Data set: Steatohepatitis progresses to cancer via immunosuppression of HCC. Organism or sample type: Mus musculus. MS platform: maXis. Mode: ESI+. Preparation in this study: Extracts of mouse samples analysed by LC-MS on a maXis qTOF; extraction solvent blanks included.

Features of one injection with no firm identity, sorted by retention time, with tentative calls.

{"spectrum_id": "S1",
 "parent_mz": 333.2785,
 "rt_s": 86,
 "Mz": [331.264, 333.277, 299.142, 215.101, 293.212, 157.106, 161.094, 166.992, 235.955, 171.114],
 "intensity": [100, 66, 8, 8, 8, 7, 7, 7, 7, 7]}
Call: Tentative composition C22H37O2+.

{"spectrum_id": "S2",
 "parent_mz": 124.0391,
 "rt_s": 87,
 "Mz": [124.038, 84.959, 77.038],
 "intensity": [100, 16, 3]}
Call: Tentative composition C6H6NO2+. This scan alone may not settle the call.

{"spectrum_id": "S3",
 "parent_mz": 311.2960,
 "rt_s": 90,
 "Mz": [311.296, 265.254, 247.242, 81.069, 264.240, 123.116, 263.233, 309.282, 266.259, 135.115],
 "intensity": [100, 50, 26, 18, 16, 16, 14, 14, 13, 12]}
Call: The ion is C20H39O2+. This scan alone may not settle the call.

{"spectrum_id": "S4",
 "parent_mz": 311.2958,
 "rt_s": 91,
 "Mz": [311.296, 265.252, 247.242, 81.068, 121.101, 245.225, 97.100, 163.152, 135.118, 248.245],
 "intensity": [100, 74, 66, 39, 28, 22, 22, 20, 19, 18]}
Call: Likely the lipid FA 18:1 ethyl ester (C20H38O2, [M+H]+). This scan alone may not settle the call.
Peak formulas, by exact mass: 97.100: C7H13+; 121.101: C9H13+; 135.118: C10H15+; 247.242: C18H31+; 265.252: C18H33O+; 311.296: C20H39O2+ (precursor)

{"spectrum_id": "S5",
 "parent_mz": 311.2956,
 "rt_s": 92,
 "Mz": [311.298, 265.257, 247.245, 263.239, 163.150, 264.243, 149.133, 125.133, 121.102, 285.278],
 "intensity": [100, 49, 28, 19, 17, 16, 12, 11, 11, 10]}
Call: The ion is C20H39O2+. This scan alone may not settle the call.

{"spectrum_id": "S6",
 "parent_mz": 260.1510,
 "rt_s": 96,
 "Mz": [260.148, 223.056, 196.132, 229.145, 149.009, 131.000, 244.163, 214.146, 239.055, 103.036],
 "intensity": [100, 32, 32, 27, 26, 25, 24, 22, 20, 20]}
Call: Tentative composition C12H22NO5+. This scan alone may not settle the call. Much of the strong signal is not assigned to this ion.

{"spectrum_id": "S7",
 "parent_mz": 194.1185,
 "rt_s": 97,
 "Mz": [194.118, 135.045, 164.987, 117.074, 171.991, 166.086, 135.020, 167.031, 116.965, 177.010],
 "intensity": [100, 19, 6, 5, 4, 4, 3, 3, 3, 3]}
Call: Tentative composition C11H16NO2+.

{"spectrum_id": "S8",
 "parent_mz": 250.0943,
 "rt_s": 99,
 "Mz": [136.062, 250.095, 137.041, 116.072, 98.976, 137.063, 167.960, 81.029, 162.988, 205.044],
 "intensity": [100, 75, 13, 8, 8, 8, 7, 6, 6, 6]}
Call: Tentative composition C10H12N5O3+. Another ion of the same compound would help confirm this.
Peak formulas, by exact mass: 136.062: C5H6N5+; 250.095: C10H12N5O3+ (precursor)

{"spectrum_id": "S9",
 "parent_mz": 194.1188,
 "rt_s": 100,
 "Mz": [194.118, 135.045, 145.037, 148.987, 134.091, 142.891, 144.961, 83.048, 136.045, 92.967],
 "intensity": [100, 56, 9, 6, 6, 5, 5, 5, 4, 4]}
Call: The ion is C11H16NO2+. This scan alone may not settle the call.
Peak formulas, by exact mass: 135.045: C8H7O2+; 194.118: C11H16NO2+ (precursor)

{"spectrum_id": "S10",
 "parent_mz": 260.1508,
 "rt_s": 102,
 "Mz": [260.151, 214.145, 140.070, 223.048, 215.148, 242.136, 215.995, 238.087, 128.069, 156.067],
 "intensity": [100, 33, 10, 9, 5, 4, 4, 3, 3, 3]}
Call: Ion C12H22NO5+, likely [M+H]+ of C12H21NO5; structure open. This scan alone may not settle the call.
Peak formulas, by exact mass: 140.070: C7H10NO2+; 156.067: C7H10NO3+; 214.145: C11H20NO3+; 260.151: C12H22NO5+ (precursor)

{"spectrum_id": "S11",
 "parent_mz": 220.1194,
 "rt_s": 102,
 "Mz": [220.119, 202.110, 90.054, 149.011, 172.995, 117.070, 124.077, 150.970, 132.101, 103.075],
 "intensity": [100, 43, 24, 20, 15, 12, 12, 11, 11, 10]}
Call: The ion is C9H18NO5+. This scan alone may not settle the call.

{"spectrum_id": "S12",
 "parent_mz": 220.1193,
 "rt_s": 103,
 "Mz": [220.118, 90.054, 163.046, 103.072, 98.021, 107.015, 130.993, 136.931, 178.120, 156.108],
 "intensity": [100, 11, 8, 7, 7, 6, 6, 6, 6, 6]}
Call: [M+H]+ of C9H17NO5; a weak lead is pantothenic acid, CC(C)(CO)C(O)C(=O)NCCC(=O)O or something close to it.

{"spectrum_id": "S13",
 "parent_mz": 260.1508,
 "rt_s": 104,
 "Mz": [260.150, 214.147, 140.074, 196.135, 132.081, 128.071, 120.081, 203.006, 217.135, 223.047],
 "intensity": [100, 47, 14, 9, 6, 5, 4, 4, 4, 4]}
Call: Tentative composition C12H22NO5+. This scan alone may not settle the call.

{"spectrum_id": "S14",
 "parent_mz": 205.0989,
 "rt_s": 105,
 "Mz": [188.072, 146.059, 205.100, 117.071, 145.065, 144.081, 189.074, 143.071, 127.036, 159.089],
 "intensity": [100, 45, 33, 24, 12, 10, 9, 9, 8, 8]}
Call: Mass differences fit NH3 to 188.072. Fragments with one fitting formula: 144.081 C10H10N+.

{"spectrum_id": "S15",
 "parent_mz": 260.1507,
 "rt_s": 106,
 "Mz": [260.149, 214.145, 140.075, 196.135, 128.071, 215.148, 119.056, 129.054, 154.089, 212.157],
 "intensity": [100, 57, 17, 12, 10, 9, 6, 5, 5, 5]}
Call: Ion C12H22NO5+, likely [M+H]+ of C12H21NO5; structure open. Likely class: Carboxylic acids and derivatives.
Peak formulas, by exact mass: 128.071: C6H10NO2+; 129.054: C6H9O3+; 214.145: C11H20NO3+; 260.149: C12H22NO5+ (precursor)
